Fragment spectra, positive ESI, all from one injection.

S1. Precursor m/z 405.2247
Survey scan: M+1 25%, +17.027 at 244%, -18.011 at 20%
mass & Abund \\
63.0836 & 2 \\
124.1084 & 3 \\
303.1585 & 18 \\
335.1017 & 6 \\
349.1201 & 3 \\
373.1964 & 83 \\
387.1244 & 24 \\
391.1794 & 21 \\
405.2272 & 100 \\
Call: Best ion formula, uncertain: C21H34NaO6+. A better scan would help confirm this. RT 642 s. Energy setting: 32.

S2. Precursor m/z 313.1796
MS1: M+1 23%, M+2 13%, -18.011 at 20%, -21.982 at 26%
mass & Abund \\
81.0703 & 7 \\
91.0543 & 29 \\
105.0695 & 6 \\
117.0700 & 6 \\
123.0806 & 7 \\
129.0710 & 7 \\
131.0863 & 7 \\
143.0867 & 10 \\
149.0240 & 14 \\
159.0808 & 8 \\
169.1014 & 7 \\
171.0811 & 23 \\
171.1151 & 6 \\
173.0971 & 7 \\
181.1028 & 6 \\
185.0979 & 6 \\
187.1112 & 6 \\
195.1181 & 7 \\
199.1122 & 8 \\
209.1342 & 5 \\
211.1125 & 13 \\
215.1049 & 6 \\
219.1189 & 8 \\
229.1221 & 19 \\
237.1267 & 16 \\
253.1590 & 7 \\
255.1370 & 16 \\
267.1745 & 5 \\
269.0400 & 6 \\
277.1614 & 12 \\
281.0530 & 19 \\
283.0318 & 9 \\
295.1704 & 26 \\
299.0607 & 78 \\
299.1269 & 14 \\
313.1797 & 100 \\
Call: Mass differences fit H2O to 295.1704. By mass alone: 169.1014 C13H13+, 123.0806 C8H11O+, 117.0700 C9H9+, 105.0695 C8H9+, 91.0543 C7H7+, 81.0703 C6H9+. RT 642 s. Energy setting: 32.

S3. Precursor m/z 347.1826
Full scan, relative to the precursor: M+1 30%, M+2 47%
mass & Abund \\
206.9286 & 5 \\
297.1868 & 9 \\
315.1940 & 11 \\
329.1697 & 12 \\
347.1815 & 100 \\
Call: Best ion formula, uncertain: C18H28NaO5+. A better scan would help confirm this. RT 642 s. Energy setting: 32.

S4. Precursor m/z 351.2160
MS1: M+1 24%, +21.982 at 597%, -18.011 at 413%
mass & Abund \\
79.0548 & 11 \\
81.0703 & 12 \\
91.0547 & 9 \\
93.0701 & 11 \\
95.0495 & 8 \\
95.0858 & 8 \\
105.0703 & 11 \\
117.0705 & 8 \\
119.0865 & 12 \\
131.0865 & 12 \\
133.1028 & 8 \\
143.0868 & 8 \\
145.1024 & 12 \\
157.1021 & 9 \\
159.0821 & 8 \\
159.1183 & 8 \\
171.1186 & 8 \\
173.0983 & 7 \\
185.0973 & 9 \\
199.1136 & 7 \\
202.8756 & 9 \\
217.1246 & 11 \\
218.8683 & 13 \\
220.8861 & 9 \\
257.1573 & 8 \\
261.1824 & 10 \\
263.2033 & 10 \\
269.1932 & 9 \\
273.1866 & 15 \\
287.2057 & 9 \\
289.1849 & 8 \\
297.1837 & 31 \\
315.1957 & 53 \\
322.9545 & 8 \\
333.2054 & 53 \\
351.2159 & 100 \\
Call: Ion C20H31O5+, likely [M+H]+ of C20H30O5; structure open. RT 643 s. Energy setting: 32.

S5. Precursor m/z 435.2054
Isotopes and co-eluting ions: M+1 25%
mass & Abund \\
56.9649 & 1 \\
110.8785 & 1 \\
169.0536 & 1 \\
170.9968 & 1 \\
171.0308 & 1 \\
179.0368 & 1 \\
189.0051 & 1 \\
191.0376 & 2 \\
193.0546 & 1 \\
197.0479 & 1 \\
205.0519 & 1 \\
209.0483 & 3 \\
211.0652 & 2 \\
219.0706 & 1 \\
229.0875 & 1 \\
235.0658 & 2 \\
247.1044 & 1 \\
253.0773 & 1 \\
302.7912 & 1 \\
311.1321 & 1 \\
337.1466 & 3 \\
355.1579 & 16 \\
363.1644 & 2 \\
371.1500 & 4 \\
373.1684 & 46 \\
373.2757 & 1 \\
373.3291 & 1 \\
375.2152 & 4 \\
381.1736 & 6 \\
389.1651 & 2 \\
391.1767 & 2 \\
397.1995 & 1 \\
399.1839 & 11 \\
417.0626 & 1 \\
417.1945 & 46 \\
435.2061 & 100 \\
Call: Mass differences fit H2O to 417.1945, 2 H2O to 399.1839, 3 H2O to 381.1736. RT 643 s. Energy setting: 32.

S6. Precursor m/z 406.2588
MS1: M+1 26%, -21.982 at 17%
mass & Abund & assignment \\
55.9345 & 1 &  \\
71.0857 & 1 & C5H11+ \\
99.0804 & 1 & C6H11O+ \\
129.0700 & 1 & C10H9+ \\
131.0852 & 1 & C10H11+ \\
132.0798 & 1 &  \\
143.0845 & 1 &  \\
148.1113 & 2 & C10H14N+ \\
162.1272 & 4 & C11H16N+ \\
175.0754 & 1 & C11H11O2+ \\
186.1274 & 1 & C13H16N+ \\
188.1433 & 1 & C13H18N+ \\
194.1180 & 4 & C11H16NO2+ \\
206.1181 & 2 & C12H16NO2+ \\
208.1335 & 10 & C12H18NO2+ (loss of C11H18O3) \\
234.1480 & 1 &  \\
246.1491 & 3 & C15H20NO2+ (loss of C8H16O3) \\
262.2165 & 1 & C17H28NO+ (loss of C6H8O4) \\
264.0480 & 1 &  \\
271.1682 & 1 &  \\
282.0638 & 1 &  \\
283.0617 & 1 &  \\
290.0630 & 2 &  \\
292.1568 & 1 &  \\
300.2343 & 2 &  \\
308.0723 & 4 &  \\
309.0798 & 1 &  \\
342.2413 & 1 &  \\
360.2528 & 13 & C22H34NO3+ (loss of CH2O2) \\
370.1302 & 2 &  \\
371.1399 & 2 &  \\
374.2009 & 3 &  \\
388.1424 & 10 &  \\
388.2481 & 2 & C23H34NO4+ (loss of H2O) \\
389.1411 & 6 &  \\
406.2589 & 100 & C23H36NO5+ precursor \\
Call: The ion is C23H36NO5+. A better scan would help confirm this. RT 643 s. Energy setting: 32.

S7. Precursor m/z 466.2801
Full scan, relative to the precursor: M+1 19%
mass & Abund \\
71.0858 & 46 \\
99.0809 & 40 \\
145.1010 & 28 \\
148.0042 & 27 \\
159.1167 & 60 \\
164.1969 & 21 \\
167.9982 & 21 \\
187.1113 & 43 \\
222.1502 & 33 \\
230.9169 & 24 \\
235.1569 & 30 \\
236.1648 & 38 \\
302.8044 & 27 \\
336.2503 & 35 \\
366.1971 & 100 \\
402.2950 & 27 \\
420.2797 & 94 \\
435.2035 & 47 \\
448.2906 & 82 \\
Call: The ion is C25H40NO7+. A better scan would help confirm this. RT 643 s. Energy setting: 32.

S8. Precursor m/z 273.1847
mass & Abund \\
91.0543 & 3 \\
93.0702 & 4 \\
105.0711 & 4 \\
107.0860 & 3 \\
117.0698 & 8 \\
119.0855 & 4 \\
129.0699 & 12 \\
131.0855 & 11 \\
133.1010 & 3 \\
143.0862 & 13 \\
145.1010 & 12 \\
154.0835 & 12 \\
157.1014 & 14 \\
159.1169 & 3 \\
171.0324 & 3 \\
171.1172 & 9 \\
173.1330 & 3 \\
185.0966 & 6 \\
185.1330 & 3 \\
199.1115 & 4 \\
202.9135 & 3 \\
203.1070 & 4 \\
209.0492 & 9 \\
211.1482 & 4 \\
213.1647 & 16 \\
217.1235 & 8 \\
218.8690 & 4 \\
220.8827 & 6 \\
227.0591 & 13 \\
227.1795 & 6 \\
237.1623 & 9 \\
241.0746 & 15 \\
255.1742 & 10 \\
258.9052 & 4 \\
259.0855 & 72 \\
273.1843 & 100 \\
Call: The ion is C18H25O2+. The spectrum may be mixed. RT 643 s. Energy setting: 32.

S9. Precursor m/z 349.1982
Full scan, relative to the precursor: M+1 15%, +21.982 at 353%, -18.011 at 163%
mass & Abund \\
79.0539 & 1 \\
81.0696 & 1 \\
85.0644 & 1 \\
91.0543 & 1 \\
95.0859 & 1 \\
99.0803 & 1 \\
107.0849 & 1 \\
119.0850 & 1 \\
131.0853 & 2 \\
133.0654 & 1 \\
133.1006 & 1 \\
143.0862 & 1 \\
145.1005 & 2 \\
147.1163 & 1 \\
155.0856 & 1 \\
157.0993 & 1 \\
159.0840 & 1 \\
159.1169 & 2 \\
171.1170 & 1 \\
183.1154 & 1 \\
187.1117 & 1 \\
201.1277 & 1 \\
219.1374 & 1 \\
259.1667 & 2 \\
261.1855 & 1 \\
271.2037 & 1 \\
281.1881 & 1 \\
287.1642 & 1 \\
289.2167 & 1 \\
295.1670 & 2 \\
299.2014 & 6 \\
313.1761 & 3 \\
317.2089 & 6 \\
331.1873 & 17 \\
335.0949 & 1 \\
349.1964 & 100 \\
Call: Mass differences fit H2O to 331.1873, 3 H2O to 295.1670. By mass alone: 171.1170 C13H15+, 159.1169 C12H15+, 147.1163 C11H15+, 143.0862 C11H11+, 131.0853 C10H11+, 119.0850 C9H11+, 99.0803 C6H11O+, 81.0696 C6H9+, 79.0539 C6H7+. RT 643 s. Energy setting: 32.

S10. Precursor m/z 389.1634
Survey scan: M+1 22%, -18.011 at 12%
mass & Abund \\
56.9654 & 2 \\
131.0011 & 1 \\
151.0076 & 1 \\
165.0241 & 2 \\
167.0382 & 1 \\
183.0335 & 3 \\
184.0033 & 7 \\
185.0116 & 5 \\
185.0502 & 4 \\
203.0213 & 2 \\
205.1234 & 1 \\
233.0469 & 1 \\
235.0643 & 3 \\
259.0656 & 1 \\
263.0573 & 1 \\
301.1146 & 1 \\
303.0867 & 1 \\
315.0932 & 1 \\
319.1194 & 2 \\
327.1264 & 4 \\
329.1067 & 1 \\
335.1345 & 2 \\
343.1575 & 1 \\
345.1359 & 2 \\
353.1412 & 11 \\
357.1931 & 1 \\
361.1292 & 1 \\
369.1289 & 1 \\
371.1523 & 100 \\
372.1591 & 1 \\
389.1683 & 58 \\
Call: Mass differences fit H2O to 371.1523. Formula candidates: C19H22FN4O4+ (score 0.34, explains 75%). RT 644 s. Energy setting: 32.

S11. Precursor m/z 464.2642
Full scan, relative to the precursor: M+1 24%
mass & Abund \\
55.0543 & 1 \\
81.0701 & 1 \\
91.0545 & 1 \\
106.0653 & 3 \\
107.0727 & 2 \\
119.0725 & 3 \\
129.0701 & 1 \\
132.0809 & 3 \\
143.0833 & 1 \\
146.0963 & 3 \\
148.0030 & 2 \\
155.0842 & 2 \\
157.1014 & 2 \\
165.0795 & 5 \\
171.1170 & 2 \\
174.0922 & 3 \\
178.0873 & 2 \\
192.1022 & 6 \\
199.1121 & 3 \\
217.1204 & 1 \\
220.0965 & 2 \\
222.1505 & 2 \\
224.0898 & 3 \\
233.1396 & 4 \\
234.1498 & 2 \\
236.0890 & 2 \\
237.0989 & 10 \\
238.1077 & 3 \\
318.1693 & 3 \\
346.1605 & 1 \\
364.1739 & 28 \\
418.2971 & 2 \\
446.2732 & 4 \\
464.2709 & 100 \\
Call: By mass alone: 171.1170 C13H15+, 157.1014 C12H13+, 146.0963 C10H12N+, 132.0809 C9H10N+, 106.0653 C7H8N+. RT 644 s. Energy setting: 32.

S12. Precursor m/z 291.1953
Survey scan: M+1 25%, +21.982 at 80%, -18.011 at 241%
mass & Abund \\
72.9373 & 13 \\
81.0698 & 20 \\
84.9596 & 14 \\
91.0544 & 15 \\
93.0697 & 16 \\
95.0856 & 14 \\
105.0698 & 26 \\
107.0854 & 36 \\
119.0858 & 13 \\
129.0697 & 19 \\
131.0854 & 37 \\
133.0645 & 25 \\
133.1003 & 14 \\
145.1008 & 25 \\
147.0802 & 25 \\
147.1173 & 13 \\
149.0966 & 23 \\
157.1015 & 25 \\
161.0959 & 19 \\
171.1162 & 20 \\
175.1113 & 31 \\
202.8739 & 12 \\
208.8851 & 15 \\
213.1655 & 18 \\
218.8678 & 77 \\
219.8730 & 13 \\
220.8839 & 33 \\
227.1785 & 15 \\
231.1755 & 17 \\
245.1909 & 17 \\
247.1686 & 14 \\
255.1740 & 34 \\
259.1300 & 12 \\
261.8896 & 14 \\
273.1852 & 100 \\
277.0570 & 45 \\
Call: Mass differences fit H2O to 273.1852, 2 H2O to 255.1740, CH2O2 to 245.1909, C2H4O2 to 231.1755. By mass alone: 157.1015 C12H13+, 149.0966 C10H13O+, 147.1173 C11H15+, 145.1008 C11H13+, 131.0854 C10H11+, 129.0697 C10H9+, 119.0858 C9H11+, 107.0854 C8H11+, 105.0698 C8H9+, 95.0856 C7H11+, 93.0697 C7H9+, 91.0544 C7H7+, 81.0698 C6H9+. RT 644 s. Energy setting: 32.

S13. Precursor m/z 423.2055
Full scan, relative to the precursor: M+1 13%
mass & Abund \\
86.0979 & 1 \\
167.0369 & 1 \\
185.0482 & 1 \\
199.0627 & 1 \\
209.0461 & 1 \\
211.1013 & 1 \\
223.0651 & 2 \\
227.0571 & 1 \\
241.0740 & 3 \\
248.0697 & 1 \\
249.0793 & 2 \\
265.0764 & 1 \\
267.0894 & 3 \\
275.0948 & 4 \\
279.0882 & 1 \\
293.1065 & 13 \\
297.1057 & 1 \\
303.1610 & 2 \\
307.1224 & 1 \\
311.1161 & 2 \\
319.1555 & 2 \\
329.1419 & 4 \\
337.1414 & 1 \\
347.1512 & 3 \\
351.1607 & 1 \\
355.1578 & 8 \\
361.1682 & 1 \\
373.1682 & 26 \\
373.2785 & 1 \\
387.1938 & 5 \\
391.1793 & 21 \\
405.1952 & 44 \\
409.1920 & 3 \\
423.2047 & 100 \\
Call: Mass differences fit H2O to 405.1952, CH4O to 391.1793. RT 645 s. Energy setting: 32.

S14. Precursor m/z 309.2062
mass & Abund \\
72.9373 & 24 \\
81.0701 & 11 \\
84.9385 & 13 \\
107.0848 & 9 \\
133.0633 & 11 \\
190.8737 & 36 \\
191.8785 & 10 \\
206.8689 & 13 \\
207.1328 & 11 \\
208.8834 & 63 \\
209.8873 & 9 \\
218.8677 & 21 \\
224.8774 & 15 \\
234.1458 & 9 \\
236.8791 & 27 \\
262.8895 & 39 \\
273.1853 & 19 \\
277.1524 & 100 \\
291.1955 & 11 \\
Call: The ion is C18H29O4+. A better scan would help confirm this. The spectrum may be mixed. RT 645 s. Energy setting: 32.

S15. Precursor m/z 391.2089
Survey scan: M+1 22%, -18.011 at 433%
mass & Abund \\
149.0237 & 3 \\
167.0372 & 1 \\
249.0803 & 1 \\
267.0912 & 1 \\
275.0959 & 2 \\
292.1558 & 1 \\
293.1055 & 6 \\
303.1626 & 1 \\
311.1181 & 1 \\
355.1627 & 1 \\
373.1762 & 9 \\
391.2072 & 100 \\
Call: Best ion formula, uncertain: C20H32NaO6+. A better scan would help confirm this. RT 645 s. Energy setting: 32.

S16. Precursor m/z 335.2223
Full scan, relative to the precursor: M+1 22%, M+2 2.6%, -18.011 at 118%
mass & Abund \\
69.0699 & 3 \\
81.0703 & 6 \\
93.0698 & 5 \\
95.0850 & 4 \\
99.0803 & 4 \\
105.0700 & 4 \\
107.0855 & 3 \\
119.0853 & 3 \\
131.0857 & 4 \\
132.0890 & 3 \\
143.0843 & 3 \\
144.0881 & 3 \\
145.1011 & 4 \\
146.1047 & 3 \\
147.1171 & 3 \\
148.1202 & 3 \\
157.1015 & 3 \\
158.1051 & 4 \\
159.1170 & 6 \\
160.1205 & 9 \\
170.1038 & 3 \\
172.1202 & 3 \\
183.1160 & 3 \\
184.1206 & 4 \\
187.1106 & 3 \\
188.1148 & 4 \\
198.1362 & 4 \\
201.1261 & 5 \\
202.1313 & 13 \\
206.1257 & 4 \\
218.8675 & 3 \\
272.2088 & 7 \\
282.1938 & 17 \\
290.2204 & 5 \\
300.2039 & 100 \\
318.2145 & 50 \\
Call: By mass alone: 159.1170 C12H15+, 81.0703 C6H9+. RT 646 s. Energy setting: 32.

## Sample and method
Instrument: Thermo Q Exactive HF-X Orbitrap
Sample metadata: run type: pooled QC; material: Seminal plasma; chromatography: Reversed phase; Acquity UPLC HSS T3 C18 (100 x 2.1mm, 1.8um)
Title: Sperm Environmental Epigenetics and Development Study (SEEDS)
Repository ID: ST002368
